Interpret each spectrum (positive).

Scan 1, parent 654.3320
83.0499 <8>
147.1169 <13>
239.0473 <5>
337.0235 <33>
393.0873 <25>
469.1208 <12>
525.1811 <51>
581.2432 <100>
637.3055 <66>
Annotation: Tentatively CC(C)(C)c1ccc(OP2(=O)OCC3(CO2)COP(=O)(Oc2ccc(C(C)(C)C)cc2C(C)(C)C)OC3)c(C(C)(C)C)c1 (C33H50O8P2, [M+NH4]+). Class: Organic phosphoric acids and derivatives. Estimated probability 0.66. RT = 11.0 min.
Ranked candidates for C33H50O8P2 [M+NH4]+: 0.66 CC(C)(C)c1ccc(OP2(=O)OCC3(CO2)COP(=O)(Oc2ccc(C(C)(C)C)cc2C(C)(C)C)OC3)c(C(C)(C)C)c1 | 0.34 none of these
Annotated peaks: m/z 83.0499 C5H7O+ | m/z 147.1169 C11H15+ | m/z 239.0473 C11H12O4P+ | m/z 393.0873 C15H23O8P2+ | m/z 469.1208 C21H27O8P2+ (loss of C12H27N) | m/z 525.1811 C25H35O8P2+ (loss of C8H19N) | m/z 581.2432 C29H43O8P2+ (loss of C4H11N) | m/z 637.3055 C33H51O8P2+ (loss of NH3)

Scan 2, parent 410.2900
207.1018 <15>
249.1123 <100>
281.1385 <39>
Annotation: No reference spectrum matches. Candidate ion formulas, none certain: C23H40NO5+ (57% of fragment height). RT = 11.0 min

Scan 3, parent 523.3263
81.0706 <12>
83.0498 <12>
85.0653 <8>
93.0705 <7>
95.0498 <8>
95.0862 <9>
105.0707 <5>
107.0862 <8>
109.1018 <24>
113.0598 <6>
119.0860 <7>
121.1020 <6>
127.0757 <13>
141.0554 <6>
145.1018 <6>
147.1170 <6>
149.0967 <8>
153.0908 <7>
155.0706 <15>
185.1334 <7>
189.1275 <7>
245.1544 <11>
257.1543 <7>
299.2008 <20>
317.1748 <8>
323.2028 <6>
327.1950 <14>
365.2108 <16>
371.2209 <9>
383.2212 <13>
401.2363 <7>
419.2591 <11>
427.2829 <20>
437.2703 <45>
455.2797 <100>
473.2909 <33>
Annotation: Likely formula C29H46O8 ([M+H]+, ion C29H47O8+). Estimated probability 0.86. RT = 11.1 min.
Annotated peaks: m/z 81.0706 C6H9+ | m/z 83.0498 C5H7O+ | m/z 85.0653 C5H9O+ | m/z 93.0705 C7H9+ | m/z 95.0498 C6H7O+ | m/z 95.0862 C7H11+ | m/z 105.0707 C8H9+ | m/z 107.0862 C8H11+ | m/z 109.1018 C8H13+ | m/z 113.0598 C6H9O2+ | m/z 119.0860 C9H11+ | m/z 121.1020 C9H13+ | m/z 127.0757 C7H11O2+ | m/z 141.0554 C7H9O3+ | m/z 145.1018 C11H13+ | m/z 147.1170 C11H15+ | m/z 149.0967 C10H13O+ | m/z 153.0908 C9H13O2+ | m/z 155.0706 C8H11O3+ | m/z 185.1334 C14H17+ | m/z 189.1275 C13H17O+ | m/z 245.1544 C16H21O2+ | m/z 257.1543 C17H21O2+ | m/z 299.2008 C20H27O2+ | m/z 317.1748 C19H25O4+ | m/z 419.2591 C28H35O3+ (loss of CH12O5) | m/z 437.2703 C28H37O4+ (loss of CH10O4) | m/z 455.2797 C28H39O5+ (loss of CH8O3) | m/z 473.2909 C28H41O6+ (loss of CH6O2)

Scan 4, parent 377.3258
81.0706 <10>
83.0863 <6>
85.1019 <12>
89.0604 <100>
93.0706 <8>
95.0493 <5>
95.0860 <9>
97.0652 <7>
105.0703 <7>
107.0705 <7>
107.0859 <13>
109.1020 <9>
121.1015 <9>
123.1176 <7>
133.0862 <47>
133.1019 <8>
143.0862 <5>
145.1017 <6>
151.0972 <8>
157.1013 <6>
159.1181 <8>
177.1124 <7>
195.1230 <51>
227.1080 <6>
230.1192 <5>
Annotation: Tentatively 2-[2-[2-(2-tridecoxyethoxy)ethoxy]ethoxy]ethanol, CCCCCCCCCCCCCOCCOCCOCCOCCO or a related isomer (C21H44O5, [M+H]+). Class: Organooxygen compounds. Estimated probability 0.60. RT = 11.1 min.
Ranked candidates for C21H44O5 [M+H]+: 0.60 2-[2-[2-(2-tridecoxyethoxy)ethoxy]ethoxy]ethanol, CCCCCCCCCCCCCOCCOCCOCCOCCO | 0.40 none of these
Annotated peaks: m/z 81.0706 C6H9+ | m/z 83.0863 C6H11+ | m/z 85.1019 C6H13+ | m/z 93.0706 C7H9+ | m/z 95.0493 C6H7O+ | m/z 95.0860 C7H11+ | m/z 97.0652 C6H9O+ | m/z 105.0703 C8H9+ | m/z 107.0705 C4H11O3+ | m/z 107.0859 C8H11+ | m/z 109.1020 C8H13+ | m/z 121.1015 C9H13+ | m/z 123.1176 C9H15+ | m/z 133.1019 C10H13+ | m/z 145.1017 C11H13+ | m/z 151.0972 C6H15O4+ | m/z 159.1181 C12H15+ | m/z 195.1230 C8H19O5+ (loss of C13H26)

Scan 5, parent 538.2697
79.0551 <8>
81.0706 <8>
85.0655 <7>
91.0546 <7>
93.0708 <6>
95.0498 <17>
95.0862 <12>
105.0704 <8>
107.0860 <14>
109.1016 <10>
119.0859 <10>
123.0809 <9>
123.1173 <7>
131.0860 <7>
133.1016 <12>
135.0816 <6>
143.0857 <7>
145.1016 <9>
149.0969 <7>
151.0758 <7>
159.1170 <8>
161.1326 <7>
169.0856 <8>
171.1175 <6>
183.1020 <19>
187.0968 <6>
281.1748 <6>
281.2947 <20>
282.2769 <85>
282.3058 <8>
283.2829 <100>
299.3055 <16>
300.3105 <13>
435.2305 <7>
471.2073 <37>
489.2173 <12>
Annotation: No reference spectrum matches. No confident formula. Fragments with one fitting formula: 171.1175 C13H15+, 161.1326 C12H17+, 159.1170 C12H15+, 149.0969 C10H13O+, 145.1016 C11H13+, 143.0857 C11H11+, 135.0816 C9H11O+, 133.1016 C10H13+, 131.0860 C10H11+, 123.1173 C9H15+, 123.0809 C8H11O+, 119.0859 C9H11+, 109.1016 C8H13+, 107.0860 C8H11+, 105.0704 C8H9+, 95.0862 C7H11+, 95.0498 C6H7O+, 93.0708 C7H9+, 91.0546 C7H7+, 85.0655 C5H9O+, 81.0706 C6H9+, 79.0551 C6H7+. RT = 11.1 min

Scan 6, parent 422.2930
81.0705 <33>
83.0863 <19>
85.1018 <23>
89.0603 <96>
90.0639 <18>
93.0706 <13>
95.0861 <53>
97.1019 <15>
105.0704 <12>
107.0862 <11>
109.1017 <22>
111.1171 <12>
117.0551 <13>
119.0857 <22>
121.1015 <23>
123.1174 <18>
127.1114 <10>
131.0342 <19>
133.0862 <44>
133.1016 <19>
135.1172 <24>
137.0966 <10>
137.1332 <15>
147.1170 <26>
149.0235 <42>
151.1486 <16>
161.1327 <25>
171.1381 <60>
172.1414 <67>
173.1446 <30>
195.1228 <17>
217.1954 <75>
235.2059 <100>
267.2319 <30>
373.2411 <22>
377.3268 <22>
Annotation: Likely formula C21H40O5S ([M+NH4]+, ion C21H44NO5S+). Estimated probability 0.83. RT = 11.1 min.
Annotated peaks: m/z 81.0705 C6H9+ | m/z 83.0863 C6H11+ | m/z 85.1018 C6H13+ | m/z 93.0706 C7H9+ | m/z 95.0861 C7H11+ | m/z 97.1019 C7H13+ | m/z 105.0704 C8H9+ | m/z 107.0862 C8H11+ | m/z 109.1017 C8H13+ | m/z 111.1171 C8H15+ | m/z 117.0551 C5H9O3+ | m/z 119.0857 C9H11+ | m/z 121.1015 C9H13+ | m/z 123.1174 C9H15+ | m/z 127.1114 C8H15O+ | m/z 131.0342 C5H7O4+ | m/z 133.1016 C10H13+ | m/z 135.1172 C10H15+ | m/z 137.0966 C9H13O+ | m/z 137.1332 C10H17+ | m/z 147.1170 C11H15+ | m/z 151.1486 C11H19+ | m/z 161.1327 C12H17+ | m/z 171.1381 C10H19O2+ | m/z 195.1228 C8H19O5+ | m/z 217.1954 C16H25+ | m/z 267.2319 C17H31O2+ (loss of C4H13NO3S) | m/z 373.2411 C20H37O4S+ (loss of CH7NO)

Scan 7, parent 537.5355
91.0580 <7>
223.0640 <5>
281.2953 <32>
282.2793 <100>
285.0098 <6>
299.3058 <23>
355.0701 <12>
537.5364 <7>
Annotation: Tentatively N-[2-(hexadecanoylamino)ethyl]hexadecanamide, CCCCCCCCCCCCCCCC(=O)NCCNC(=O)CCCCCCCCCCCCCCC or a related isomer (C34H68N2O2, [M+H]+). Class: Fatty Acyls. Estimated probability 0.57. RT = 11.1 min.
Ranked candidates for C34H68N2O2 [M+H]+: 0.57 N-[2-(hexadecanoylamino)ethyl]hexadecanamide, CCCCCCCCCCCCCCCC(=O)NCCNC(=O)CCCCCCCCCCCCCCC | 0.43 none of these
Annotated peaks: m/z 281.2953 C18H37N2+ | m/z 282.2793 C18H36NO+ | m/z 299.3058 C18H39N2O+ | m/z 537.5364 C34H69N2O2+ (precursor)

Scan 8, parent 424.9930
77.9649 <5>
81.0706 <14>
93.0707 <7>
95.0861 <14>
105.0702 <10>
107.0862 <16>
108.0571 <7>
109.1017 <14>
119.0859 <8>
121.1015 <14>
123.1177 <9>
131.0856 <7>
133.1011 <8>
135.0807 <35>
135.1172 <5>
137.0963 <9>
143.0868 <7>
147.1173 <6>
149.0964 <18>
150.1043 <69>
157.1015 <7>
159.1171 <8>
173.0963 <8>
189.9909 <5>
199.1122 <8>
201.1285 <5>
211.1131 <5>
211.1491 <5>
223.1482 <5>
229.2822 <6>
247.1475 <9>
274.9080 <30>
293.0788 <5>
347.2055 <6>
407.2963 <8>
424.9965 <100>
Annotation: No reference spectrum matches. No confident formula. Fragments with one fitting formula: 159.1171 C12H15+, 157.1015 C12H13+, 149.0964 C10H13O+, 147.1173 C11H15+, 137.0963 C9H13O+, 135.1172 C10H15+, 135.0807 C9H11O+, 133.1011 C10H13+, 131.0856 C10H11+, 123.1177 C9H15+, 121.1015 C9H13+, 119.0859 C9H11+, 109.1017 C8H13+, 107.0862 C8H11+, 105.0702 C8H9+, 95.0861 C7H11+, 93.0707 C7H9+, 81.0706 C6H9+. RT = 11.2 min

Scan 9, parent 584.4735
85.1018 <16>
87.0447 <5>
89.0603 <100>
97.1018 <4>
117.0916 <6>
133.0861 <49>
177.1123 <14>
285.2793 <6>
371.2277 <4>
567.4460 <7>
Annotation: Tentatively CCCCCCCCCCCCCCOCCOCCOCCOCCOCCOCCOCCOCCO or a related isomer (C30H62O9, [M+NH4]+). Class: Organooxygen compounds. Estimated probability 0.65. RT = 11.3 min.
Ranked candidates for C30H62O9 [M+NH4]+: 0.65 CCCCCCCCCCCCCCOCCOCCOCCOCCOCCOCCOCCOCCO | 0.35 none of these
Annotated peaks: m/z 85.1018 C6H13+ | m/z 87.0447 C4H7O2+ | m/z 89.0603 C4H9O2+ | m/z 97.1018 C7H13+ | m/z 117.0916 C6H13O2+ | m/z 133.0861 C6H13O3+ | m/z 177.1123 C8H17O4+ | m/z 285.2793 C18H37O2+ | m/z 371.2277 C16H35O9+

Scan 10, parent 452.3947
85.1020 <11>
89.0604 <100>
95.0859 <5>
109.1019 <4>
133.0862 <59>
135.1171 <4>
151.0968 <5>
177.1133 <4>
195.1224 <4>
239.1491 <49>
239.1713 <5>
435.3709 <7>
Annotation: Likely CCCCCCCCCCCCCCOCCOCCOCCOCCOCCO or a close isomer (C24H50O6, [M+NH4]+). Class: Organooxygen compounds. Estimated probability 0.74. RT = 11.3 min.
Ranked candidates for C24H50O6 [M+NH4]+: 0.74 CCCCCCCCCCCCCCOCCOCCOCCOCCOCCO | 0.26 none of these
Annotated peaks: m/z 85.1020 C6H13+ | m/z 95.0859 C7H11+ | m/z 109.1019 C8H13+ | m/z 135.1171 C10H15+ | m/z 151.0968 C6H15O4+ | m/z 239.1491 C10H23O6+ | m/z 435.3709 C24H51O6+ (loss of NH3)

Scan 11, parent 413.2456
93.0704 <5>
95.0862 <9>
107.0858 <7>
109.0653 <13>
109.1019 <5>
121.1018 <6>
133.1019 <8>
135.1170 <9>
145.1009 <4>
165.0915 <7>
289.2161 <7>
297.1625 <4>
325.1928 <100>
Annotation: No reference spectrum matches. Candidate ion formulas, none certain: C22H38O5P+ (93% of fragment height). Fragments with one fitting formula: 135.1170 C10H15+, 133.1019 C10H13+, 121.1018 C9H13+, 109.0653 C7H9O+, 107.0858 C8H11+, 95.0862 C7H11+. RT = 11.3 min

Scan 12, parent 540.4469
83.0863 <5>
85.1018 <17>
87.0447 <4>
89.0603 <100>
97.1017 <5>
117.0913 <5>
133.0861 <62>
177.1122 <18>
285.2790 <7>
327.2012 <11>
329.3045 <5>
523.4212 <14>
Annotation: Tentatively CCCCCCCCCCCCCCOCCOCCOCCOCCOCCOCCOCCO or a related isomer (C28H58O8, [M+NH4]+). Class: Organooxygen compounds. Estimated probability 0.53. RT = 11.3 min.
Ranked candidates for C28H58O8 [M+NH4]+: 0.53 CCCCCCCCCCCCCCOCCOCCOCCOCCOCCOCCOCCO | 0.47 none of these
Annotated peaks: m/z 83.0863 C6H11+ | m/z 85.1018 C6H13+ | m/z 87.0447 C4H7O2+ | m/z 97.1017 C7H13+ | m/z 117.0913 C6H13O2+ | m/z 285.2790 C18H37O2+ | m/z 523.4212 C28H59O8+ (loss of NH3)

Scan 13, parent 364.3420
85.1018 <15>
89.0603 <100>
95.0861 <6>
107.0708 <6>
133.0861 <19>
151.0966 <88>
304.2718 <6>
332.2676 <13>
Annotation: Tentatively 2-[2-(2-tetradecoxyethoxy)ethoxy]ethanol, CCCCCCCCCCCCCCOCCOCCOCCO or a related isomer (C20H42O4, [M+NH4]+). Class: Organooxygen compounds. Estimated probability 0.59. RT = 11.3 min.
Ranked candidates for C20H42O4 [M+NH4]+: 0.59 2-[2-(2-tetradecoxyethoxy)ethoxy]ethanol, CCCCCCCCCCCCCCOCCOCCOCCO | 0.41 none of these
Annotated peaks: m/z 85.1018 C6H13+ | m/z 95.0861 C7H11+ | m/z 107.0708 C4H11O3+ | m/z 151.0966 C6H15O4+

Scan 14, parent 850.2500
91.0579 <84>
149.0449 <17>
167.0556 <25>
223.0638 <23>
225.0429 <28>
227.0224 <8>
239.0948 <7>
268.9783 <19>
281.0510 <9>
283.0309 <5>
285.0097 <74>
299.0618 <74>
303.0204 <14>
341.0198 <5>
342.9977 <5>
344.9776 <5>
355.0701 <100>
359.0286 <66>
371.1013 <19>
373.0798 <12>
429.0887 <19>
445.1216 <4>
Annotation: Likely siloxane background ion. Estimated probability 0.95. RT = 11.3 min

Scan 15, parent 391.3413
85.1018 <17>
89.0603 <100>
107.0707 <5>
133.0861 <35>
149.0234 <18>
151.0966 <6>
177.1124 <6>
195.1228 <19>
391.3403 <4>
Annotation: Likely 2-[2-[2-(2-tetradecoxyethoxy)ethoxy]ethoxy]ethanol, CCCCCCCCCCCCCCOCCOCCOCCOCCO or a close isomer (C22H46O5, [M+H]+). Class: Organooxygen compounds. Estimated probability 0.70. RT = 11.3 min.
Ranked candidates for C22H46O5 [M+H]+: 0.70 2-[2-[2-(2-tetradecoxyethoxy)ethoxy]ethoxy]ethanol, CCCCCCCCCCCCCCOCCOCCOCCOCCO | 0.30 none of these
Annotated peaks: m/z 85.1018 C6H13+ | m/z 107.0707 C4H11O3+ | m/z 151.0966 C6H15O4+ | m/z 195.1228 C8H19O5+ (loss of C14H28) | m/z 391.3403 C22H47O5+ (precursor)

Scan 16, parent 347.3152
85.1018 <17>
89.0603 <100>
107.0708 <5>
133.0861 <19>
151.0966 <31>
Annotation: Likely 2-[2-(2-tetradecoxyethoxy)ethoxy]ethanol, CCCCCCCCCCCCCCOCCOCCOCCO or a close isomer (C20H42O4, [M+H]+). Class: Organooxygen compounds. Estimated probability 0.72. RT = 11.3 min.
Ranked candidates for C20H42O4 [M+H]+: 0.72 2-[2-(2-tetradecoxyethoxy)ethoxy]ethanol, CCCCCCCCCCCCCCOCCOCCOCCO | 0.28 none of these
Annotated peaks: m/z 85.1018 C6H13+ | m/z 107.0708 C4H11O3+ | m/z 151.0966 C6H15O4+ (loss of C14H28)

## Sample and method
Source given for the study: environmental samples
Acquired on: Q Exactive
Preparation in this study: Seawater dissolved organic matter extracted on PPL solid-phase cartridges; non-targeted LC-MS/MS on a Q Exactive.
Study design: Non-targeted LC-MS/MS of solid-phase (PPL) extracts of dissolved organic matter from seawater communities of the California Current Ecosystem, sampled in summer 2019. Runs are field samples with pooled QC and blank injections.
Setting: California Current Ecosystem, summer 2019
Extract: PPL solid-phase extraction
Material: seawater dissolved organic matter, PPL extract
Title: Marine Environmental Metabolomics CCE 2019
